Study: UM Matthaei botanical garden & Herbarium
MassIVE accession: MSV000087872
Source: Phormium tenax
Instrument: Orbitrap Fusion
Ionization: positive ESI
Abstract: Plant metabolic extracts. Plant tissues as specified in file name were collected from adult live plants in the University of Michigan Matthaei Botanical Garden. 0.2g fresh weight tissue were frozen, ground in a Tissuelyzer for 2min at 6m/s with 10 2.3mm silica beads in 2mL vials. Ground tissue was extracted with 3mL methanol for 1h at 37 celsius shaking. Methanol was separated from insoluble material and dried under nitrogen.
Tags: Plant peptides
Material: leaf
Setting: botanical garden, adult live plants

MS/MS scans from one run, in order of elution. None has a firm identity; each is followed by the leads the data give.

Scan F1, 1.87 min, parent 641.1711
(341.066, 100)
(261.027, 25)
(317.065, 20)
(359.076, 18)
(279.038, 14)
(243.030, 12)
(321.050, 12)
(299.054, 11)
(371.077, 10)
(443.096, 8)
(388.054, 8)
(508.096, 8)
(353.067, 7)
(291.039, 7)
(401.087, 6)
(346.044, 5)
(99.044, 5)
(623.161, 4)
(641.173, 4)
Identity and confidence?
Tentative composition C28H33O17+.
Annotated peaks: 99.044 C5H7O2+ | 243.030 C13H7O5+ | 299.054 C16H11O6+ | 317.065 C16H13O7+ | 341.066 C18H13O7+ | 353.067 C19H13O7+ | 359.076 C18H15O8+ | 371.077 C19H15O8+ | 401.087 C20H17O9+ | 443.096 C22H19O10+ | 623.161 C28H31O16+ | 641.173 C28H33O17+ precursor

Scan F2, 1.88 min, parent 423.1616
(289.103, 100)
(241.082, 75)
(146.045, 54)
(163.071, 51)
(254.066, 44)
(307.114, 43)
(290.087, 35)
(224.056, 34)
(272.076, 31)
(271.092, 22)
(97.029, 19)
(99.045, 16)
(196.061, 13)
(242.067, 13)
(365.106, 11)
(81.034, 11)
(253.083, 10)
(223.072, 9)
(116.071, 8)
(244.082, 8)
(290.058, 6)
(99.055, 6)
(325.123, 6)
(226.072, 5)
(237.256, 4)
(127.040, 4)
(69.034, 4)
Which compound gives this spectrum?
Likely formula C16H26N2O11 ([M+H]+, ion C16H27N2O11+).
Annotated peaks: 69.034 C4H5O+ | 81.034 C5H5O+ | 97.029 C5H5O2+ | 99.045 C5H7O2+ | 99.055 C4H7N2O+ | 116.071 C5H10NO2+ | 127.040 C6H7O3+ | 146.045 C5H8NO4+ | 163.071 C5H11N2O4+ | 196.061 C9H10NO4+ | 223.072 C10H11N2O4+ | 224.056 C10H10NO5+ | 241.082 C10H13N2O5+ | 242.067 C10H12NO6+ | 244.082 C10H14NO6+ | 271.092 C11H15N2O6+ | 272.076 C11H14NO7+ | 289.103 C11H17N2O7+ | 290.087 C11H16NO8+ | 307.114 C11H19N2O8+ | 325.123 C11H21N2O9+

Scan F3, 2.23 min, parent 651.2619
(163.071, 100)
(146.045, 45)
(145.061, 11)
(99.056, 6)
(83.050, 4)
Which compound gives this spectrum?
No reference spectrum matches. Ranked ion formulas (unconfirmed): C27H43N2O16+ (score 0.43, explains 73%). By mass alone: 146.045 C5H8NO4+, 145.061 C5H9N2O3+, 99.056 C4H7N2O+.

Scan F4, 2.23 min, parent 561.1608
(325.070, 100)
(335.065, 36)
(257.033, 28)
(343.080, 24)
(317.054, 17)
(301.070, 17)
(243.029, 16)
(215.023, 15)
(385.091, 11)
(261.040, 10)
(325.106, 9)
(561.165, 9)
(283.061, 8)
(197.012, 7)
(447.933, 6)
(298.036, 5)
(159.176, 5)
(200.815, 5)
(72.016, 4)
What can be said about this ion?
Tentative composition C27H29O13+.
Annotated peaks: 243.029 C13H7O5+ | 261.040 C13H9O6+ | 283.061 C16H11O5+ | 301.070 C16H13O6+ | 325.070 C18H13O6+ | 325.106 C19H17O5+ | 343.080 C18H15O7+ | 385.091 C20H17O8+ | 561.165 C27H29O13+ precursor

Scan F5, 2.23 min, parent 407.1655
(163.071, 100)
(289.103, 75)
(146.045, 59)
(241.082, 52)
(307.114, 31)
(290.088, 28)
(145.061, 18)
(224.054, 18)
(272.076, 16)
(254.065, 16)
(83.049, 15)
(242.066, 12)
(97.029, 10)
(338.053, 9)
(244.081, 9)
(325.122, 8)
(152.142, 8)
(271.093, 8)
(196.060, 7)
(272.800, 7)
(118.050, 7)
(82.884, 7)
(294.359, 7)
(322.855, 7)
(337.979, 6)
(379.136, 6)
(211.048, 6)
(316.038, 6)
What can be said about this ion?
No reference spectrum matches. Ranked ion formulas (unconfirmed): C16H27N2O10+ (score 0.10, explains 74%). By mass alone: 146.045 C5H8NO4+, 145.061 C5H9N2O3+, 118.050 C4H8NO3+, 97.029 C5H5O2+, 83.049 C5H7O+.

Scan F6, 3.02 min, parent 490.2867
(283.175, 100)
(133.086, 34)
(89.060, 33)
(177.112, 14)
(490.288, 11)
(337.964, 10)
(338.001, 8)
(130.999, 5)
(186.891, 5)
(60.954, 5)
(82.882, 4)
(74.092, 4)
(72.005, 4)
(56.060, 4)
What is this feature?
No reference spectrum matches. Ranked ion formulas (unconfirmed): C20H44NO12+ (score 0.50, explains 55%). Top candidate: [M+NH4]+ of C20H40O12. If C20H44NO12+: main product ions: 283.175 C12H27O7+, 177.112 C8H17O4+, 133.086 C6H13O3+, 89.060 C4H9O2+.

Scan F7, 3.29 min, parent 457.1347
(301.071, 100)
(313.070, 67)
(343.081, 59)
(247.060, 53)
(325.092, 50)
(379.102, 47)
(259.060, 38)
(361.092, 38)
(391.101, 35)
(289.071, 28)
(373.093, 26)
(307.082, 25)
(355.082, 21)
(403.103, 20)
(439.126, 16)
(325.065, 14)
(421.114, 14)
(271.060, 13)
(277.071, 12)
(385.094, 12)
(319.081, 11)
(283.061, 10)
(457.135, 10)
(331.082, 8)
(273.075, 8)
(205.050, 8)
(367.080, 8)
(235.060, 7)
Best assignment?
Ion formula C20H25O12+; adduct and structure open.
Annotated peaks: 205.050 C11H9O4+ | 235.060 C12H11O5+ | 247.060 C13H11O5+ | 259.060 C14H11O5+ | 273.075 C15H13O5+ | 277.071 C14H13O6+ | 289.071 C15H13O6+ | 307.082 C15H15O7+ | 319.081 C16H15O7+ | 325.092 C15H17O8+ | 331.082 C17H15O7+ | 343.081 C18H15O7+ | 355.082 C19H15O7+ | 361.092 C18H17O8+ | 373.093 C19H17O8+ | 379.102 C18H19O9+ | 403.103 C20H19O9+ | 421.114 C20H21O10+ | 457.135 C20H25O12+ precursor

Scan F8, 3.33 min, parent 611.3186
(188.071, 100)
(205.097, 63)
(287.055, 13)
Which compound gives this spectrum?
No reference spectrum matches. Ranked ion formulas (unconfirmed): C30H47N2O11+ (score 0.26, explains 93%).

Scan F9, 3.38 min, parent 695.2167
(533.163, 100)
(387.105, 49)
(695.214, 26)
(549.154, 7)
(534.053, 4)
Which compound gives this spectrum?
Tentative composition C30H40NaO17+.
Annotated peaks: 387.105 C18H20NaO8+ | 533.163 C24H30NaO12+ | 695.214 C30H40NaO17+ precursor

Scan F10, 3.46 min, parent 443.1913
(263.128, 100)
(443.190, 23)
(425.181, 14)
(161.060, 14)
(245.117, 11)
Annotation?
Tentative composition C21H31O10+.
Annotated peaks: 161.060 C10H9O2+ | 245.117 C15H17O3+ | 263.128 C15H19O4+ | 425.181 C21H29O9+ | 443.190 C21H31O10+ precursor

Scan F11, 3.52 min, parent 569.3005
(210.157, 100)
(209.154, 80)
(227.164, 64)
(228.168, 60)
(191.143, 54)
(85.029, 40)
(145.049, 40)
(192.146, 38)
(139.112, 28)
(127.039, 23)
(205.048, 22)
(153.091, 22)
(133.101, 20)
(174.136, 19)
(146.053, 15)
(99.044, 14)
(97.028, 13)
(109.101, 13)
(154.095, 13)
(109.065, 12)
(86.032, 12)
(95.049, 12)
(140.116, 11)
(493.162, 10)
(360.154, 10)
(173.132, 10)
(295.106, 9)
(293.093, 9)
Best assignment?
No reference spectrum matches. No confident formula. By mass alone: 173.132 C13H17+, 139.112 C9H15O+, 133.101 C10H13+, 127.039 C6H7O3+, 109.101 C8H13+, 109.065 C7H9O+, 99.044 C5H7O2+, 97.028 C5H5O2+, 95.049 C6H7O+, 85.029 C4H5O2+.

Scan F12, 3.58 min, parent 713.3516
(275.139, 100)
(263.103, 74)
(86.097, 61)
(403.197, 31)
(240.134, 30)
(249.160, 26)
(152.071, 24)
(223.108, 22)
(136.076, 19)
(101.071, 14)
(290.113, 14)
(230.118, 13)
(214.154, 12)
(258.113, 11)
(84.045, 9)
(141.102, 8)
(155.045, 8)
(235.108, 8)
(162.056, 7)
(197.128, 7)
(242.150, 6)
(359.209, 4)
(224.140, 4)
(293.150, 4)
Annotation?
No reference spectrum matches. Ranked ion formulas (unconfirmed): C35H49N6O10+ (score 0.09, explains 100%). By mass alone: 155.045 C6H7N2O3+, 152.071 C8H10NO2+, 141.102 C7H13N2O+, 136.076 C8H10NO+, 101.071 C4H9N2O+, 86.097 C5H12N+, 84.045 C4H6NO+. Often a marker: 136.076 (tyrosine immonium), 86.097 (leucine or isoleucine immonium); isomers are possible.

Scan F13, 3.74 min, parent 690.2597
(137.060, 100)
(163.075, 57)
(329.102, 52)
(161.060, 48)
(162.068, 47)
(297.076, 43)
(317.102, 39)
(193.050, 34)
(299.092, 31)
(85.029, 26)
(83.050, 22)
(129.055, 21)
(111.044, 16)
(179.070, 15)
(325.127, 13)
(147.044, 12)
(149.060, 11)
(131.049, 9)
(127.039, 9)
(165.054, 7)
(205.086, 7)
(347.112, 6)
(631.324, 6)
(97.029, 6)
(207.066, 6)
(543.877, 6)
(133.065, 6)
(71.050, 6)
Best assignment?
Tentative composition C30H44NO17+. This scan alone may not settle the call.
Annotated peaks: 71.050 C4H7O+ | 83.050 C5H7O+ | 85.029 C4H5O2+ | 97.029 C5H5O2+ | 111.044 C6H7O2+ | 127.039 C6H7O3+ | 129.055 C6H9O3+ | 131.049 C9H7O+ | 133.065 C9H9O+ | 137.060 C8H9O2+ | 147.044 C9H7O2+ | 149.060 C9H9O2+ | 161.060 C10H9O2+ | 162.068 C10H10O2+• | 163.075 C10H11O2+ | 165.054 C9H9O3+ | 179.070 C10H11O3+ | 193.050 C10H9O4+ | 205.086 C12H13O3+ | 207.066 C11H11O4+ | 297.076 C17H13O5+ | 299.092 C17H15O5+ | 317.102 C17H17O6+ | 325.127 C16H21O7+ | 329.102 C18H17O6+ | 347.112 C18H19O7+

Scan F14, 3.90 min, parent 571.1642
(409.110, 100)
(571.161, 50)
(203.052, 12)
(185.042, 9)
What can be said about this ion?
Likely Sibiricose A6, COc1cc(C=CC(=O)OC2C(O)C(CO)OC2(CO)OC2OC(CO)C(O)C(O)C2O)cc(OC)c1O or a close isomer (C23H32O15, [M+Na]+).
Annotated peaks: 185.042 C6H10NaO5+ | 203.052 C6H12NaO6+ | 409.110 C17H22NaO10+ | 571.161 C23H32NaO15+ precursor

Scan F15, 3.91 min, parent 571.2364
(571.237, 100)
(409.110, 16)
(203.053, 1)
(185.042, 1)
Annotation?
Tentative composition C25H40NaO13+.
Annotated peaks: 185.042 C6H10NaO5+ | 203.053 C6H12NaO6+ | 409.110 C17H22NaO10+ | 571.237 C25H40NaO13+ precursor

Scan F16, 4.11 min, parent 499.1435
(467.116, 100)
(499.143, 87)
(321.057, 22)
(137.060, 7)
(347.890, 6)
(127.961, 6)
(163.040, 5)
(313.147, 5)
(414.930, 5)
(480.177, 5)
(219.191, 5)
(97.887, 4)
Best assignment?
Tentative composition C20H28NaO13+.
Annotated peaks: 137.060 C8H9O2+ | 163.040 C9H7O3+ | 321.057 C13H14NaO8+ | 467.116 C19H24NaO12+ | 499.143 C20H28NaO13+ precursor

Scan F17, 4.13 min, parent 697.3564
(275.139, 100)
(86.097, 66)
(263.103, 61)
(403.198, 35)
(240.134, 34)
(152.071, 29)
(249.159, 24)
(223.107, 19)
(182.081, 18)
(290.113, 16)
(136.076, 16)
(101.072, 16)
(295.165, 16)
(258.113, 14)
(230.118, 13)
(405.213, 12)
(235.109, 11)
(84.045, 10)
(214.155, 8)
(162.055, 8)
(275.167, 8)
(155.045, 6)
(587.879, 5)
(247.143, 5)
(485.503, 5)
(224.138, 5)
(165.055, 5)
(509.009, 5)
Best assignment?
Tentative composition C35H49N6O9+.
Annotated peaks: 84.045 C4H6NO+ | 86.097 C5H12N+ | 101.072 C4H9N2O+ | 136.076 C8H10NO+ | 152.071 C8H10NO2+ | 155.045 C6H7N2O3+ | 162.055 C9H8NO2+ | 165.055 C9H9O3+ | 182.081 C9H12NO3+ | 214.155 C10H20N3O2+ | 223.107 C11H15N2O3+ | 230.118 C14H16NO2+ | 235.109 C12H15N2O3+ | 240.134 C11H18N3O3+ | 249.159 C14H21N2O2+ | 258.113 C15H16NO3+ | 263.103 C13H15N2O4+ | 275.139 C15H19N2O3+ | 290.113 C14H16N3O4+ | 295.165 C15H23N2O4+ | 403.198 C20H27N4O5+

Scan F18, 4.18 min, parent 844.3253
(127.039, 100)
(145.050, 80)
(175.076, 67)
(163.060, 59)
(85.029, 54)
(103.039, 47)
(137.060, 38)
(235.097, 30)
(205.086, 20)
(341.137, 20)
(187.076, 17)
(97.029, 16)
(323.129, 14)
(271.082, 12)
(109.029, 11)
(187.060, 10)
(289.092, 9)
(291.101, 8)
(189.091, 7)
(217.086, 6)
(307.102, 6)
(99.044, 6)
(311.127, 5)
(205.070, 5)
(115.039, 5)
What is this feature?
Tentative composition C38H54NO20+.
Annotated peaks: 85.029 C4H5O2+ | 97.029 C5H5O2+ | 99.044 C5H7O2+ | 103.039 C4H7O3+ | 109.029 C6H5O2+ | 115.039 C5H7O3+ | 127.039 C6H7O3+ | 137.060 C8H9O2+ | 145.050 C6H9O4+ | 163.060 C6H11O5+ | 175.076 C11H11O2+ | 187.060 C8H11O5+ | 187.076 C12H11O2+ | 189.091 C12H13O2+ | 205.086 C12H13O3+ | 217.086 C13H13O3+ | 235.097 C13H15O4+ | 271.082 C12H15O7+ | 289.092 C12H17O8+ | 291.101 C19H15O3+ | 307.102 C12H19O9+ | 311.127 C19H19O4+ | 323.129 C20H19O4+ | 341.137 C20H21O5+

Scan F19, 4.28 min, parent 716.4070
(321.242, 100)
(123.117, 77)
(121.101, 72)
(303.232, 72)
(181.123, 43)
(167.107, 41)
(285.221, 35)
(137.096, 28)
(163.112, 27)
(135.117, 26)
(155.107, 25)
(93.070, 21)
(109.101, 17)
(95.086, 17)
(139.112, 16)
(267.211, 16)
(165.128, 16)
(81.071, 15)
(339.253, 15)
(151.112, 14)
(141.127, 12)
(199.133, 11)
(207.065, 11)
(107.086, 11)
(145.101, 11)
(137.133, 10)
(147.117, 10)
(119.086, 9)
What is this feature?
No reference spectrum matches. Ranked ion formulas (unconfirmed): C32H62NO16+ (score 0.81, explains 96%). Top candidate: [M+NH4]+ of C32H58O16. If C32H62NO16+: main product ions: 339.253 C20H35O4+, 321.242 C20H33O3+, 303.232 C20H31O2+, 285.221 C20H29O+, 267.211 C20H27+, 207.065 C11H11O4+, 199.133 C11H19O3+, 181.123 C11H17O2+, 167.107 C10H15O2+, 165.128 C11H17O+, 163.112 C11H15O+, 155.107 C9H15O2+, 151.112 C10H15O+, 147.117 C11H15+, 145.101 C11H13+, 141.127 C9H17O+, 139.112 C9H15O+, 137.133 C10H17+, 137.096 C9H13O+, 135.117 C10H15+, 123.117 C9H15+, 121.101 C9H13+, 119.086 C9H11+, 109.101 C8H13+, 107.086 C8H11+, 95.086 C7H11+, 93.070 C7H9+, 81.071 C6H9+.
